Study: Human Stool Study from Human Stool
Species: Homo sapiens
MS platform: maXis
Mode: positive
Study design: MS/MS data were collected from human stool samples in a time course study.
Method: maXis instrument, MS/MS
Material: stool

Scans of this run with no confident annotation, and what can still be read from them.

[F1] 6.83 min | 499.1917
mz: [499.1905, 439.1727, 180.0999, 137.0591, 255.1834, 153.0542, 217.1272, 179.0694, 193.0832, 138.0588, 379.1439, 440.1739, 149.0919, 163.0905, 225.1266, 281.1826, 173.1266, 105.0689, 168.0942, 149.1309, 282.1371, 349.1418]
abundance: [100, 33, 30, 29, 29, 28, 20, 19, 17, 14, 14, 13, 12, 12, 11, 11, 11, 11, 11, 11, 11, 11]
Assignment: Best ion formula, uncertain: C25H32NaO9+. This scan alone may not settle the call.

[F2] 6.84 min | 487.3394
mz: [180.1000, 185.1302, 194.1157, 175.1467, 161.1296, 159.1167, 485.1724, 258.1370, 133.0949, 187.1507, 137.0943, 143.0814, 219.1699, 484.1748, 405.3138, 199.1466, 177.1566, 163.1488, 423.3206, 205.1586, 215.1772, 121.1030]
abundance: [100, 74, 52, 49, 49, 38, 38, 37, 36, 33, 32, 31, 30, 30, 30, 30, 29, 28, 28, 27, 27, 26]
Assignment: Ion formula C30H47O5+; adduct and structure open.

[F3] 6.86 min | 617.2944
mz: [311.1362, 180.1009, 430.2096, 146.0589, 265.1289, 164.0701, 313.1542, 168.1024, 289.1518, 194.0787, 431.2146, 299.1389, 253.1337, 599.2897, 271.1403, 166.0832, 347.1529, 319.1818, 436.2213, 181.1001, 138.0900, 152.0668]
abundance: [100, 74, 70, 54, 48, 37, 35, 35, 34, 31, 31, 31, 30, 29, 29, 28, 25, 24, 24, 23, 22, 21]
ion: ["C18H19N2O3+", "C10H14NO2+", "C26H28N3O3+", "C9H8NO+", null, "C9H10NO2+", null, null, "C16H21N2O3+", null, null, null, null, null, null, null, null, "C14H27N2O6+", null, "C14H13+", "C8H12NO+", null]
Assignment: C34H41N4O7+; most likely C34H40N4O7 as [M+H]+. No structure assigned. This scan alone may not settle the call.
Possible structures for C34H40N4O7 [M+H]+ (probability): 10% C=CC1=C(C)C(Cc2[nH]c(C3c4[nH]c(Cc5[nH]c(C=O)c(C)c5CC)c(C)c4C(O)C3C(=O)O)c(CCC(=O)O)c2C)NC1=O (in silico); 90% something else

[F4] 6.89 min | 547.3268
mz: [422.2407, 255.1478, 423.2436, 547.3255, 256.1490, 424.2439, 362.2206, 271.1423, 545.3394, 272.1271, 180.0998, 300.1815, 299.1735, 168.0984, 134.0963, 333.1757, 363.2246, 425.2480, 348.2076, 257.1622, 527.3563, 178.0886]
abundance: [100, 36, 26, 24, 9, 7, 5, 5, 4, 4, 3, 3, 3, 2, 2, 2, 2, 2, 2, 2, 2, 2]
ion: ["C25H32N3O3+", "C16H19N2O+", null, "precursor", null, null, "C23H28N3O+", "C16H19N2O2+", null, null, null, null, null, null, null, null, null, null, null, null, null, null]
Assignment: C32H43N4O4+; most likely C32H42N4O4 as [M+H]+. No structure assigned.

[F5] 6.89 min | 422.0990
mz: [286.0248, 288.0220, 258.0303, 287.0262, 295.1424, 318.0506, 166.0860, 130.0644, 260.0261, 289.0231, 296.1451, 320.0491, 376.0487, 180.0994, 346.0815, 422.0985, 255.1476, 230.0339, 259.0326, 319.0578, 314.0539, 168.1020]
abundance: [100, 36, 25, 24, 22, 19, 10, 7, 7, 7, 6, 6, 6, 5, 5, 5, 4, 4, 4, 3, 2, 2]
ion: ["C15H9ClNO3+", null, "C14H9ClNO2+", null, null, "C16H13ClNO4+", "C9H12NO2+", "C9H8N+", null, null, null, "C12H15ClNO7+", null, "C10H14NO2+", "C18H17ClNO4+ (piece *Cc1nc(C)c(C(=O)OC)c(-c2ccccc2Cl)c1C(=O)OCC)", "precursor", null, "C13H9ClNO+", null, null, null, null]
Assignment: [M+H]+ of C20H20ClNO7, probably O-Des[2-aminoethyl]-O-carboxymethyl dehydroamlodipine, CCOC(=O)c1c(COCC(=O)O)nc(C)c(C(=O)OC)c1-c1ccccc1Cl. Likely class: Benzene and substituted derivatives.
Possible structures for C20H20ClNO7 [M+H]+ (probability): 85% O-Des[2-aminoethyl]-O-carboxymethyl dehydroamlodipine, CCOC(=O)c1c(COCC(=O)O)nc(C)c(C(=O)OC)c1-c1ccccc1Cl; 15% something else

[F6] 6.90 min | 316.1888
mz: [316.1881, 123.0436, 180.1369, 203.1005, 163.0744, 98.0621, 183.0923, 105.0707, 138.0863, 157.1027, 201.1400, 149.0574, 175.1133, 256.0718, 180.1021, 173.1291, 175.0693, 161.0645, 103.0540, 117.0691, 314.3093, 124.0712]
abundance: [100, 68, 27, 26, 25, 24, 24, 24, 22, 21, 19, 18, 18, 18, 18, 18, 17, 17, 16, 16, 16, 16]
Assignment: C19H26NO3+; most likely C19H25NO3 as [M+H]+. No structure assigned. Some main peaks are unassigned, so the spectrum may be mixed.

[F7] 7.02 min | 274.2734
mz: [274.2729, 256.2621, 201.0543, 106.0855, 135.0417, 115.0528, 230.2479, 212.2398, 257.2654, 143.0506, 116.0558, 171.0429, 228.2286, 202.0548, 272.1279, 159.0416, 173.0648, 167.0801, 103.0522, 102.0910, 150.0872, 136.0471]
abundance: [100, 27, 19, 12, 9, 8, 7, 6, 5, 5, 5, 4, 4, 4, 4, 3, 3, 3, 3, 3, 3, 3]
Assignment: Best ion formula, uncertain: C16H36NO2+.

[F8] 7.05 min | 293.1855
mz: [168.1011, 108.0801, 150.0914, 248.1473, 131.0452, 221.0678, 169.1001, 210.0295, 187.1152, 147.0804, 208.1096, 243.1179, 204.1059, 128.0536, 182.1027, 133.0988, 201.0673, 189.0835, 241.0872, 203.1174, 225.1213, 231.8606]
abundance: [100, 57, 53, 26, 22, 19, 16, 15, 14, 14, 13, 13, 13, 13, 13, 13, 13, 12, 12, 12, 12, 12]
ion: ["C9H14NO2+", "C7H10N+", "C9H12NO+", null, "C4H7N2O3+", null, "C13H13+", null, null, "C10H11O+", "C15H14N+ (CH11NO3 lost)", null, null, null, "C9H14N2O2+•", null, null, null, null, "C12H15N2O+ (C4H10O2 lost)", "C11H17N2O3+ (C5H8 lost)", null]
Assignment: C16H25N2O3+; most likely C16H24N2O3 as [M+H]+. No structure assigned. This scan alone may not settle the call.

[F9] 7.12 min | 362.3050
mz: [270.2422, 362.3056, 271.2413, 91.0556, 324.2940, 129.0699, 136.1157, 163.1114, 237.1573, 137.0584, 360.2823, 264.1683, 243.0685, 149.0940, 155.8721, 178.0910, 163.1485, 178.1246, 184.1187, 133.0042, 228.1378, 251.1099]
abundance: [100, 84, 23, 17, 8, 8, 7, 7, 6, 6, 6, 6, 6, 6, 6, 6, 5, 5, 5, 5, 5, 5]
ion: ["C16H32NO2+ (C7H8 lost)", "precursor", "C20H31+ (C3H9NO2 lost)", null, null, "C10H9+", null, "C11H15O+", null, "C8H9O2+", null, null, null, "C10H13O+", null, null, null, null, null, null, null, null]
Assignment: Ion formula C23H40NO2+; adduct and structure open. This scan alone may not settle the call.

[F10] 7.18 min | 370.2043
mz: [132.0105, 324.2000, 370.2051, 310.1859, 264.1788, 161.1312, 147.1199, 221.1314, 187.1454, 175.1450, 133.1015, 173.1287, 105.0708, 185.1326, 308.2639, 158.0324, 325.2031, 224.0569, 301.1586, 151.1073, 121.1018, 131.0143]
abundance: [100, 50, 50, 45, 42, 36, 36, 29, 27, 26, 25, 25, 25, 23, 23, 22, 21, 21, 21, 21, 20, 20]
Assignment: Best ion formula, uncertain: C19H32NO4S+. This scan alone may not settle the call.

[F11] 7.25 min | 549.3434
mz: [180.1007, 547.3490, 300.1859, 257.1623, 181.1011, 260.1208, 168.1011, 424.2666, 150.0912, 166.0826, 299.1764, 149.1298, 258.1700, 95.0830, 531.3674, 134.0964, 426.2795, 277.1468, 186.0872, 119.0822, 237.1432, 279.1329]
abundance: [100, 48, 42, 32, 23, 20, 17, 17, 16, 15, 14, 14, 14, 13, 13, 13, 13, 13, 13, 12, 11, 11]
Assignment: By mass alone: 150.0912 C9H12NO+, 134.0964 C9H12N+.

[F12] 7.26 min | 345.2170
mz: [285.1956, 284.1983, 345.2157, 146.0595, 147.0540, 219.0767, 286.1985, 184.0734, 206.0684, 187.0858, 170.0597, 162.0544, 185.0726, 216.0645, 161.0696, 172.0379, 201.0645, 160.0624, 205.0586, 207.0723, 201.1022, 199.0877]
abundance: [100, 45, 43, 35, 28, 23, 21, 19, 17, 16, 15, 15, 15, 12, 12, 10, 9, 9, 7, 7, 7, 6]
ion: ["C18H25N2O+ (C2H4O2 lost)", "C19H26NO+ (CH3NO2 lost)", "precursor", "C9H8NO+", "C8H7N2O+", null, null, "C12H10NO+", "C10H10N2O3+•", "C11H11N2O+", "C11H8NO+", "C9H8NO2+", null, "C12H10NO3+", "C9H9N2O+", "C10H6NO2+", "C11H9N2O2+", null, "C10H9N2O3+", null, "C12H13N2O+", null]
Assignment: C20H29N2O3+; most likely C20H28N2O3 as [M+H]+. No structure assigned.

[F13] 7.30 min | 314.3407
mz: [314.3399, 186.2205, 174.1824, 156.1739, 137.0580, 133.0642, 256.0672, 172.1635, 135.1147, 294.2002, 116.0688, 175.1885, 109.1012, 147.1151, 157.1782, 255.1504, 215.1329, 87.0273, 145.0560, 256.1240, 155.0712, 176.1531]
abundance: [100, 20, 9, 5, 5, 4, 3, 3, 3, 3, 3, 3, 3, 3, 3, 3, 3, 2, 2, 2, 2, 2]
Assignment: Best ion formula, uncertain: C20H44NO+.

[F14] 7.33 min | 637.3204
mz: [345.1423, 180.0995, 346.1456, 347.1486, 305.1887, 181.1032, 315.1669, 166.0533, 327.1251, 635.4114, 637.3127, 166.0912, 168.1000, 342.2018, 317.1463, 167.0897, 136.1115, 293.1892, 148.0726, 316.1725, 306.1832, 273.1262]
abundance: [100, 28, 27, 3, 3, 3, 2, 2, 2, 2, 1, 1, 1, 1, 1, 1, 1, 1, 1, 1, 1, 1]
ion: ["C18H21N2O5+", null, null, null, null, null, null, null, null, null, "precursor", null, null, null, null, null, null, null, null, null, null, null]
Assignment: Best ion formula, uncertain: C34H45N4O8+.

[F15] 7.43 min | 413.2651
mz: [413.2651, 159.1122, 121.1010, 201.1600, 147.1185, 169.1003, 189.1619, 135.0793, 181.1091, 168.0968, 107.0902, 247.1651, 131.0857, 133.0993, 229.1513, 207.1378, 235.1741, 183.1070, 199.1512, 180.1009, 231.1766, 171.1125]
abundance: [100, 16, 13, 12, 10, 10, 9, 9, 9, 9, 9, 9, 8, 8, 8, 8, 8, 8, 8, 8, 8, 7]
ion: ["precursor", null, "C9H13+", null, null, "C13H13+", "C14H21+", "C9H11O+", null, null, null, "C14H24NaO2+", "C10H11+", "C10H13+", null, "C13H19O2+", null, null, null, null, null, null]
Assignment: Best ion formula, uncertain: C24H38NaO4+.

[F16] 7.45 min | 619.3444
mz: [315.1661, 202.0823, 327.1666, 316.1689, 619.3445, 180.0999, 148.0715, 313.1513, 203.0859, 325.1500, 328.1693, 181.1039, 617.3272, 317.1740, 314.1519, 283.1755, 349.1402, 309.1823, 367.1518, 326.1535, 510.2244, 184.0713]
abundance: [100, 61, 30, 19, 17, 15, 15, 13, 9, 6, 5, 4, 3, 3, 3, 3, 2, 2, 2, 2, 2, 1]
ion: [null, "C10H13NNaO2+", null, null, "precursor", "C10H14NO2+", null, null, null, null, null, null, null, null, null, null, null, null, null, null, null, null]
Assignment: [M+Na]+ of C33H48N4O6, probably Stercobilinogen, CCC1C(=O)NC(Cc2[nH]c(Cc3[nH]c(CC4NC(=O)C(C)C4CC)c(C)c3CCC(=O)O)c(CCC(=O)O)c2C)C1C.
Possible structures for C33H48N4O6 [M+Na]+ (probability): 75% Stercobilinogen, CCC1C(=O)NC(Cc2[nH]c(Cc3[nH]c(CC4NC(=O)C(C)C4CC)c(C)c3CCC(=O)O)c(CCC(=O)O)c2C)C1C; 25% something else

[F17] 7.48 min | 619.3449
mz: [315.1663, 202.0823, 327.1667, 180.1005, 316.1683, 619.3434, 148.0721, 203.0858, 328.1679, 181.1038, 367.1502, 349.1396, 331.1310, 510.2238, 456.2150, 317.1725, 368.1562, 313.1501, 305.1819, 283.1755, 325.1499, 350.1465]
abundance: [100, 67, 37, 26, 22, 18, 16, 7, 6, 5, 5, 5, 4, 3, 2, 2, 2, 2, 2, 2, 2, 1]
ion: [null, null, null, "C10H14NO2+", null, "precursor", "C7H11NNaO+", null, null, null, null, null, null, null, null, null, null, null, null, null, null, null]
Assignment: [M+Na]+ of C33H48N4O6, probably Stercobilinogen, CCC1C(=O)NC(Cc2[nH]c(Cc3[nH]c(CC4NC(=O)C(C)C4CC)c(C)c3CCC(=O)O)c(CCC(=O)O)c2C)C1C.
Possible structures for C33H48N4O6 [M+Na]+ (probability): 75% Stercobilinogen, CCC1C(=O)NC(Cc2[nH]c(Cc3[nH]c(CC4NC(=O)C(C)C4CC)c(C)c3CCC(=O)O)c(CCC(=O)O)c2C)C1C; 25% something else

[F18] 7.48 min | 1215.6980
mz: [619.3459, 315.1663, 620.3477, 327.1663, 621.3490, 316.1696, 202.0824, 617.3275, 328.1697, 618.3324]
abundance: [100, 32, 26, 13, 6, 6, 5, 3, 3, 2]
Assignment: Best ion formula, uncertain: C66H96N8NaO12+. Some main peaks are unassigned, so the spectrum may be mixed.

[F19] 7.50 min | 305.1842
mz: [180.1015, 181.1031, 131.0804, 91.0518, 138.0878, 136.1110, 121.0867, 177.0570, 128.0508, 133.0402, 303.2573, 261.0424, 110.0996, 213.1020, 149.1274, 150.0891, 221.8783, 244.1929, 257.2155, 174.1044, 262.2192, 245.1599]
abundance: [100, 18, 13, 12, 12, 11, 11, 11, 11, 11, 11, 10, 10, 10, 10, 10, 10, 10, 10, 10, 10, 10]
ion: ["C10H14NO2+", null, "C5H11N2O2+", null, null, "C9H14N+", "C8H11N+•", null, null, null, null, null, null, null, "C6H17N2O2+", null, null, "C16H24N2+•", null, null, null, null]
Assignment: Best ion formula, uncertain: C17H25N2O3+.

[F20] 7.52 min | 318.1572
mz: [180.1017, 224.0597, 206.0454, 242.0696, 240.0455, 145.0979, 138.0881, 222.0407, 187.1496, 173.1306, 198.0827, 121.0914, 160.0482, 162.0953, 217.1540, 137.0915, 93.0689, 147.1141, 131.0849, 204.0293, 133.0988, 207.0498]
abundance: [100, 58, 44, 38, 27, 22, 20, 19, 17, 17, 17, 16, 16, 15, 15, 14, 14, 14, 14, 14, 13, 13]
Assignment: By mass alone: 131.0849 C10H11+, 93.0689 C7H9+.

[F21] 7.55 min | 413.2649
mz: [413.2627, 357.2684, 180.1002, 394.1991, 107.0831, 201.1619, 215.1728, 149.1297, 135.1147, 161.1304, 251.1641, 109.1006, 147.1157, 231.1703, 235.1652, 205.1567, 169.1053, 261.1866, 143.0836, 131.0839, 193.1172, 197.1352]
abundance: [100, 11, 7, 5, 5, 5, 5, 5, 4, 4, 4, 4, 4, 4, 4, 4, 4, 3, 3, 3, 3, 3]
ion: ["precursor", null, null, null, null, "C15H21+", null, null, "C10H15+", "C12H17+", "C15H23O3+", "C8H13+", "C11H15+", "C14H24NaO+", "C13H24NaO2+", "C14H21O+", null, null, "C11H11+", "C10H11+", "C10H18NaO2+", null]
Assignment: Best ion formula, uncertain: C24H38NaO4+. This scan alone may not settle the call.
Possible structures for C24H38O4 [M+Na]+ (probability): 21% Apocholic acid, CC(CCC(=O)O)C1CCC2=C3CCC4CC(O)CCC4(C)C3CC(O)C21C; 79% something else

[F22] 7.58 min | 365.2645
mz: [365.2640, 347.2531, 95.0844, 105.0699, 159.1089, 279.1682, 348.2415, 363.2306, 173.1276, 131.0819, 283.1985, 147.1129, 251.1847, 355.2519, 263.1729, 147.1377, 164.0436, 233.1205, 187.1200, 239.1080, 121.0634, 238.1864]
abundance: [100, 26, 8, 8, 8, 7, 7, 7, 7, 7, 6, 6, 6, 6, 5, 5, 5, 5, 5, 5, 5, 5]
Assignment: Best ion formula, uncertain: C22H37O4+. This scan alone may not settle the call.
